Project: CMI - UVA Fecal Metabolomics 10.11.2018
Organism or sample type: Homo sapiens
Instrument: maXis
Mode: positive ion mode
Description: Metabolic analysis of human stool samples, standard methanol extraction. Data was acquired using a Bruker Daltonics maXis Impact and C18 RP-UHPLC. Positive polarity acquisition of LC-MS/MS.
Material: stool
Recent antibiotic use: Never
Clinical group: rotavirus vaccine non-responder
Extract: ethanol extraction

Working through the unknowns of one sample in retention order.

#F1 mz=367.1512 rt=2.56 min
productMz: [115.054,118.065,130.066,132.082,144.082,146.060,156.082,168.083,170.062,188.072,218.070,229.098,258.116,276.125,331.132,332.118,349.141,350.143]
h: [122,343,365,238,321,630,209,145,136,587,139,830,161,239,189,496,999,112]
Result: [M+H]+ of C17H22N2O7; probably 1-beta-D-Glucopyranosyl-L-tryptophan, NC(Cc1cn(C2OC(CO)C(O)C(O)C2O)c2ccccc12)C(=O)O or a near isomer. Confidence 0.83.
Fragment ions: 349.141 C17H21N2O6+ (H2O lost); 276.125 C15H18NO4+ (C2H5NO3 lost); 229.098 C13H13N2O2+; 218.070 C11H10N2O3+•; 188.072 C11H10NO2+; 156.082 C11H10N+; 146.060 C9H8NO+; 144.082 C10H10N+; 132.082 C9H10N+; 130.066 C9H8N+; 118.065 C8H8N+; 115.054 C9H7+
Chance of each structure for C17H22N2O7 [M+H]+: Tryptophan 2-C-mannoside, NC(Cc1c(C2OC(CO)C(O)C(O)C2O)[nH]c2ccccc12)C(=O)O (30%); 1-beta-D-Glucopyranosyl-L-tryptophan, NC(Cc1cn(C2OC(CO)C(O)C(O)C2O)c2ccccc12)C(=O)O (22%); O=C(O)C1Cc2c([nH]c3ccccc23)C(C(O)C(O)C(O)C(O)CO)N1 (3%); none of these (45%)

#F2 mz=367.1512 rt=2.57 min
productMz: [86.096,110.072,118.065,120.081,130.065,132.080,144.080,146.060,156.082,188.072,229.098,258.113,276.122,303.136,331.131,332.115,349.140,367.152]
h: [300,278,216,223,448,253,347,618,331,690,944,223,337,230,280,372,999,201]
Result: [M+H]+ of C17H22N2O7; probably 1-beta-D-Glucopyranosyl-L-tryptophan, NC(Cc1cn(C2OC(CO)C(O)C(O)C2O)c2ccccc12)C(=O)O or a near isomer. Confidence 0.83.
Fragment ions: 367.152 precursor; 349.140 C17H21N2O6+ (H2O lost); 331.131 C17H19N2O5+ (2 H2O lost); 303.136 C16H19N2O4+ (CH2O2 + H2O lost); 276.122 C15H18NO4+ (C2H5NO3 lost); 258.113 C15H16NO3+; 229.098 C13H13N2O2+; 156.082 C11H10N+; 146.060 C9H8NO+; 144.080 C10H10N+; 132.080 C9H10N+; 130.065 C9H8N+; 120.081 C8H10N+; 118.065 C8H8N+; 86.096 C5H12N+
Chance of each structure for C17H22N2O7 [M+H]+: Tryptophan 2-C-mannoside, NC(Cc1c(C2OC(CO)C(O)C(O)C2O)[nH]c2ccccc12)C(=O)O (30%); 1-beta-D-Glucopyranosyl-L-tryptophan, NC(Cc1cn(C2OC(CO)C(O)C(O)C2O)c2ccccc12)C(=O)O (22%); O=C(O)C1Cc2c([nH]c3ccccc23)C(C(O)C(O)C(O)C(O)CO)N1 (3%); none of these (45%)

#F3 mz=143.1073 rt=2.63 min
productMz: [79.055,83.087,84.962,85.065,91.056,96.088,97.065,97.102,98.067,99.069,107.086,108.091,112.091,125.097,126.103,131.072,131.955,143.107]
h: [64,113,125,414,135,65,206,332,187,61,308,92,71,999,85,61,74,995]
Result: Ion formula C8H15O2+; adduct and structure open. This scan alone may not settle the call. Confidence 0.98.
Fragment ions: 143.107 precursor; 125.097 C8H13O+ (H2O lost); 107.086 C8H11+ (2 H2O lost); 97.102 C7H13+ (CH2O2 lost); 97.065 C6H9O+ (C2H6O lost); 85.065 C5H9O+ (C3H6O lost); 83.087 C6H11+ (C2H4O2 lost); 79.055 C6H7+ (C2H8O2 lost)

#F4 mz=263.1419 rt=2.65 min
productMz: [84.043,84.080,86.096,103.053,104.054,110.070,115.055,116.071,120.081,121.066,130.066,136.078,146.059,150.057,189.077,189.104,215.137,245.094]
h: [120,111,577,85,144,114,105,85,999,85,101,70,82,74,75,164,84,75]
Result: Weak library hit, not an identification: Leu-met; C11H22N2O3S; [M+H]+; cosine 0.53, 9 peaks. Small ions: 116.071 C5H10NO2+, 115.055 C9H7+, 86.096 C5H12N+. Possible markers: 86.096 (leucine or isoleucine immonium).

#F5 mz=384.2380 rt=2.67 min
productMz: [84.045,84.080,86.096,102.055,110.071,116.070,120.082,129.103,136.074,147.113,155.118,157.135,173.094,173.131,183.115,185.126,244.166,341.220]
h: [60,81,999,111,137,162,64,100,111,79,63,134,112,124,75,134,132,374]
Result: Small ions: 157.135 C8H17N2O+, 147.113 C6H15N2O2+, 129.103 C6H13N2O+, 116.070 C5H10NO2+, 102.055 C4H8NO2+, 86.096 C5H12N+, 84.080 C5H10N+, 84.045 C4H6NO+. Possible markers: 86.096 (leucine or isoleucine immonium).

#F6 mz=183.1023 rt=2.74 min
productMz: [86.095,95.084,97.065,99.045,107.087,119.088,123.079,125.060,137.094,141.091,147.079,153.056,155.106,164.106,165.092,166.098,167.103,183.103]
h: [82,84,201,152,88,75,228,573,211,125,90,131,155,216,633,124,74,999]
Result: Neutral losses: H2O to 165.092, C2H2O to 141.091. Small ions: 165.092 C10H13O2+, 153.056 C8H9O3+.

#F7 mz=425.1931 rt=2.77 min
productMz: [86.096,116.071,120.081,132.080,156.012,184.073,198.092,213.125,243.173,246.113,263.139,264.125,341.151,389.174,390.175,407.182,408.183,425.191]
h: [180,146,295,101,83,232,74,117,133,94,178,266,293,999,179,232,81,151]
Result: C20H29N2O8+; most likely C20H28N2O8 as [M+H]+. No structure assigned. Confidence 0.95.
Fragment ions: 425.191 precursor; 407.182 C20H27N2O7+ (H2O lost); 341.151 C19H21N2O4+ (CH8O4 lost); 264.125 C17H16N2O+•; 263.139 C14H19N2O3+; 246.113 C14H16NO3+; 213.125 C10H17N2O3+; 198.092 C13H12NO+; 184.073 C9H12O4+•; 132.080 C9H10N+; 120.081 C8H10N+; 116.071 C5H10NO2+; 86.096 C5H12N+
Chance of each structure for C20H28N2O8 [M+H]+: O=C(CNC(Cc1ccccc1)C(=O)N1CCCC1C(=O)O)C(O)C(O)C(O)CO (in silico) (11%); O=C(O)C1CCCN1C(=O)C(Cc1ccccc1)NCC1(O)OC(CO)C(O)C1O (in silico) (4%); none of these (85%)

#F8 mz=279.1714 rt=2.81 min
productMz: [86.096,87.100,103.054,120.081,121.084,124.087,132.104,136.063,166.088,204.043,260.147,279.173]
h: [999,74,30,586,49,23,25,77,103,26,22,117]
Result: Tentatively H-Leu-Phe-OH, CC(C)CC(N)C(=O)NC(Cc1ccccc1)C(=O)O or a related isomer (C15H22N2O3, [M+H]+). Confidence 0.52.
Fragment ions: 279.173 precursor; 166.088 C9H12NO2+; 120.081 C8H10N+; 86.096 C5H12N+
Chance of each structure for C15H22N2O3 [M+H]+: H-Leu-Phe-OH, CC(C)CC(N)C(=O)NC(Cc1ccccc1)C(=O)O (52%); H-Ile-Phe, CCC(C)C(N)C(=O)NC(Cc1ccccc1)C(=O)O (6%); none of these (42%)

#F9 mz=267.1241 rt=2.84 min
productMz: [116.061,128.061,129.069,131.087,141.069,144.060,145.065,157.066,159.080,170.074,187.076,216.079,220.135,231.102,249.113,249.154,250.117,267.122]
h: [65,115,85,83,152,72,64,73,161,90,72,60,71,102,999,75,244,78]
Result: C14H19O5+; most likely C14H18O5 as [M+H]+. No structure assigned. This scan alone may not settle the call. Confidence 0.91.
Fragment ions: 267.122 precursor; 249.113 C14H17O4+ (H2O lost); 231.102 C14H15O3+ (2 H2O lost); 187.076 C12H11O2+ (C2H8O3 lost); 159.080 C11H11O+; 145.065 C10H9O+; 131.087 C10H11+; 128.061 C10H8+•

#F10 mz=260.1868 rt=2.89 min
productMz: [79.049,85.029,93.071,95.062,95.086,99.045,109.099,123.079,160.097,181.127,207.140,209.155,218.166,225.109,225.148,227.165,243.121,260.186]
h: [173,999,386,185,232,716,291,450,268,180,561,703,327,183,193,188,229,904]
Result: Ion formula probably C13H26NO4+.

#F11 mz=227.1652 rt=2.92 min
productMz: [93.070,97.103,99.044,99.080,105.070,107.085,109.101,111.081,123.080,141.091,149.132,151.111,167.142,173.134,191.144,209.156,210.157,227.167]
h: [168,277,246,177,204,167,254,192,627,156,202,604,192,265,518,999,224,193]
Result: C13H23O3+; most likely C13H22O3 as [M+H]+. No structure assigned. This scan alone may not settle the call. Confidence 0.90.
Fragment ions: 227.167 precursor; 191.144 C13H19O+ (2 H2O lost); 173.134 C13H17+ (3 H2O lost); 151.111 C10H15O+ (C3H8O2 lost); 149.132 C11H17+ (C2H6O3 lost); 141.091 C8H13O2+ (C5H10O lost); 111.081 C7H11O+; 109.101 C8H13+; 107.085 C8H11+; 105.070 C8H9+; 99.080 C6H11O+; 99.044 C5H7O2+; 93.070 C7H9+

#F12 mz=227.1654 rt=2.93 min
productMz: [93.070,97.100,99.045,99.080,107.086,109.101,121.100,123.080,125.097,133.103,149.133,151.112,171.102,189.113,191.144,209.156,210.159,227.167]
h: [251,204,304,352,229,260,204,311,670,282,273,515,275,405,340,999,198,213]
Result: C13H23O3+; most likely C13H22O3 as [M+H]+. No structure assigned. Confidence 0.86.
Fragment ions: 227.167 precursor; 191.144 C13H19O+ (2 H2O lost); 171.102 C9H15O3+ (C4H8 lost); 151.112 C10H15O+ (C3H8O2 lost); 149.133 C11H17+ (C2H6O3 lost); 125.097 C8H13O+; 123.080 C8H11O+; 109.101 C8H13+; 107.086 C8H11+; 99.080 C6H11O+; 99.045 C5H7O2+; 93.070 C7H9+
Chance of each structure for C13H22O3 [M+H]+: 6,6-dimethyl-2,5,10-undecanetrione, CC(=O)CCCC(C)(C)C(=O)CCC(C)=O (19%); none of these (81%)

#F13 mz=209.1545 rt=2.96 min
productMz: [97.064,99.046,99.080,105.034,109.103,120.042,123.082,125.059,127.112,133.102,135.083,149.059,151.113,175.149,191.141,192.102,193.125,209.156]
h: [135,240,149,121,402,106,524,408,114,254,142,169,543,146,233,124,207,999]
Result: Small ions: 151.113 C10H15O+, 133.102 C10H13+, 127.112 C8H15O+.

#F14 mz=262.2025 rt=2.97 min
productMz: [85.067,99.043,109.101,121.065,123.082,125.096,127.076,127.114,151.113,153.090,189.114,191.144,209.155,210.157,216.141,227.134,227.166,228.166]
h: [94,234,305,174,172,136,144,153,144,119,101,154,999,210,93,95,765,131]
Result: C13H28NO4+; most likely C13H24O4 as [M+NH4]+. No structure assigned. This scan alone may not settle the call. Confidence 0.90.
Fragment ions: 209.155 C13H21O2+ (2 H2O + NH3 lost); 191.144 C13H19O+ (H9NO3 lost); 151.113 C10H15O+; 127.076 C7H11O2+; 125.096 C8H13O+; 121.065 C8H9O+; 109.101 C8H13+

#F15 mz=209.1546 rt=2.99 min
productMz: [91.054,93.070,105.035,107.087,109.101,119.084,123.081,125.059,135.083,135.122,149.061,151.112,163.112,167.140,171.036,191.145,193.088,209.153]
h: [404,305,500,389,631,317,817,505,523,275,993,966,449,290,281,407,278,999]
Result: Ion formula C13H21O2+; adduct and structure open.

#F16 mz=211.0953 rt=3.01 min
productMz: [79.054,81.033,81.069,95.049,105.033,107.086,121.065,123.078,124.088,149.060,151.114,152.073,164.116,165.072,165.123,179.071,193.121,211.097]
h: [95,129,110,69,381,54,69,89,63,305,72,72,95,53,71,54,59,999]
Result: Small ions: 107.086 C8H11+, 81.069 C6H9+, 79.054 C6H7+.

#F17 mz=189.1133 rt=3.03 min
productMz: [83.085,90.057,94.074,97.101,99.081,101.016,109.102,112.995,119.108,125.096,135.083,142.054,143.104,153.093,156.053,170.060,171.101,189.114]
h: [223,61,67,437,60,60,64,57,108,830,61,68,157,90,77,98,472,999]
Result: C9H17O4+; most likely C9H16O4 as [M+H]+. No structure assigned. Confidence 0.75.
Fragment ions: 189.114 precursor; 171.101 C9H15O3+ (H2O lost); 125.096 C8H13O+ (CH2O2 + H2O lost); 109.102 C8H13+ (CH4O4 lost); 99.081 C6H11O+ (C3H6O3 lost); 97.101 C7H13+ (C2H4O4 lost); 83.085 C6H11+
Chance of each structure for C9H16O4 [M+H]+: Azelaic acid, O=C(O)CCCCCCCC(=O)O (10%); none of these (90%)

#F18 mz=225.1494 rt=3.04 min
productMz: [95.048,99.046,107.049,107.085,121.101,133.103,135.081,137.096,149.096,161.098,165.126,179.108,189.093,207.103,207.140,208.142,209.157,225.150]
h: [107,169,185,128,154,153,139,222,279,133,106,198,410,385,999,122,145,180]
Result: Ion formula C13H21O3+; adduct and structure open. This scan alone may not settle the call.

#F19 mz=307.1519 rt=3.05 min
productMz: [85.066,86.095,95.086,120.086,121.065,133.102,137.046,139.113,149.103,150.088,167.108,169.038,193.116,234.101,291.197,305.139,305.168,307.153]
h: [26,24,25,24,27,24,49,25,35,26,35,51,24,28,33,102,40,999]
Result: Small ions: 139.113 C9H15O+, 137.046 C5H5N4O+, 133.102 C10H13+, 95.086 C7H11+, 85.066 C5H9O+.

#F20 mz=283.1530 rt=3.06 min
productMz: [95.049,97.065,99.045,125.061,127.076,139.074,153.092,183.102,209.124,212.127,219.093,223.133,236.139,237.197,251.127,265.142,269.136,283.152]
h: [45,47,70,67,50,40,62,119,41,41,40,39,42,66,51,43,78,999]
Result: Neutral losses: H2O to 265.142, CH4O to 251.127, C2H4O2 to 223.133. Small ions: 127.076 C7H11O2+, 125.061 C7H9O2+, 99.045 C5H7O2+, 97.065 C6H9O+.

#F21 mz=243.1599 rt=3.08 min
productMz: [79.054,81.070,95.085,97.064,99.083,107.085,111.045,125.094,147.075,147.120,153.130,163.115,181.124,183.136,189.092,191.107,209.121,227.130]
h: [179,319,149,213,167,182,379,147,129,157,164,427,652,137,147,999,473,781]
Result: Small ions: 107.085 C8H11+, 81.070 C6H9+, 79.054 C6H7+.

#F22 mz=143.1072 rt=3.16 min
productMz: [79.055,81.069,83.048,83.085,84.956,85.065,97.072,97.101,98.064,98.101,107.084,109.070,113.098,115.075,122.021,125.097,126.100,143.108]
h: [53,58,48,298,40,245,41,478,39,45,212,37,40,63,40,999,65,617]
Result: Ion formula C8H15O2+; adduct and structure open. This scan alone may not settle the call.

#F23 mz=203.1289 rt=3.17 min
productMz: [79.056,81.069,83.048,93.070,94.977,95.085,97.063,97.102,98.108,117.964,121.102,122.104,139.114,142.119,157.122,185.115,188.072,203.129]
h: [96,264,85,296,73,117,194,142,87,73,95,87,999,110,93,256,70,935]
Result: Ion formula C10H19O4+; adduct and structure open.

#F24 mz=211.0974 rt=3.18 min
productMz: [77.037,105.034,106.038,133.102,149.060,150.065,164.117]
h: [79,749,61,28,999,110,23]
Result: C11H15O4+; most likely C11H14O4 as [M+H]+. No structure assigned. This scan alone may not settle the call. Confidence 0.90.
Fragment ions: 149.060 C9H9O2+ (C2H6O2 lost); 105.034 C7H5O+
Chance of each structure for C11H14O4 [M+H]+: 2-(2-Hydroxyethoxy)ethyl benzoate, O=C(OCCOCCO)c1ccccc1 (35%); 2-(methoxymethoxy)ethyl benzoate, COCOCCOC(=O)c1ccccc1 (18%); none of these (47%)

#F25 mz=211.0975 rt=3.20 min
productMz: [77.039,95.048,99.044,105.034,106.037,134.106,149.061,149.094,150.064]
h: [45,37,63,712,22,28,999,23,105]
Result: Ion formula C11H15O4+; adduct and structure open. This scan alone may not settle the call.
